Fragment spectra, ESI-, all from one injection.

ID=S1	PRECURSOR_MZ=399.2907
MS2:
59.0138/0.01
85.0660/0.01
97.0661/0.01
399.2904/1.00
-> Ion C26H39O3-, likely [M-H]- of C26H40O3; structure open. Confidence 0.81. CE 27.5.
Peak formulas, by exact mass: 399.2904 precursor; 97.0661 C6H9O-; 85.0660 C5H9O-; 59.0138 C2H3O2-
Possible structures for C26H40O3 [M-H]- (probability): 12% CCCCCOC1CC(=O)C=C2CCC3C4CCC(C(C)=O)C4(C)CCC3C21C; 88% other

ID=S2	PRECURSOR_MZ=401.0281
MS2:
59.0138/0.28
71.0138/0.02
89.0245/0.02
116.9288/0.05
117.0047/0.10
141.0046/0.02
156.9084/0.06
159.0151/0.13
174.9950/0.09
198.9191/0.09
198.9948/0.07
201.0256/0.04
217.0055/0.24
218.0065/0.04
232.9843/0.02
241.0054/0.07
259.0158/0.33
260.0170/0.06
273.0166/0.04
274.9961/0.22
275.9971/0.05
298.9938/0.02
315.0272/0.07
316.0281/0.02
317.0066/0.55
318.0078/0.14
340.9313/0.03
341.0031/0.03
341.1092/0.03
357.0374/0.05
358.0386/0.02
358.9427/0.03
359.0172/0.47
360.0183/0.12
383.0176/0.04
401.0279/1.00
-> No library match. Formula: undetermined. Mass differences fit C2H2O to 359.0172, C3H2O3 to 315.0272. Small ions: 59.0138 C2H3O2-. CE 27.5.

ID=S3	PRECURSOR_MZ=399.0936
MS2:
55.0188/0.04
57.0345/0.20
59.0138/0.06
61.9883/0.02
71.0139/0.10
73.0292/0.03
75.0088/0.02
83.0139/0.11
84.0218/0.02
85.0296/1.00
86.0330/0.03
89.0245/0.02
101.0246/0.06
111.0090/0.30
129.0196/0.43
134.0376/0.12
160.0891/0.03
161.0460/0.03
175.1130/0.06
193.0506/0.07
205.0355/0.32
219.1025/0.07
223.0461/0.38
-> Tentatively COc1cc(C=CC(=O)OC(C(=O)O)C(O)C(OC)C(O)C(=O)O)ccc1O or a related isomer (C17H20O11, [M-H]-). Confidence 0.52. CE 27.5.
Peak formulas, by exact mass: 223.0461 C7H11O8-; 219.1025 C13H15O3-; 205.0355 C7H9O7-; 193.0506 C10H9O4-; 175.1130 C12H15O-; 134.0376 C8H6O2-•; 129.0196 C5H5O4-; 111.0090 C5H3O3-; 101.0246 C4H5O3-; 85.0296 C4H5O2-; 83.0139 C4H3O2-; 71.0139 C3H3O2-; 59.0138 C2H3O2-; 57.0345 C3H5O-
Possible structures for C17H20O11 [M-H]- (probability): 23% COc1cc(C=CC(=O)OC(C(=O)O)C(O)C(OC)C(O)C(=O)O)ccc1O; 77% other

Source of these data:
Organism listed for the study: Carica papaya
Mass spectrometer: Q Exactive
Title: Reference metabolome of Carica papaya, several tissues, redundant spectra removed
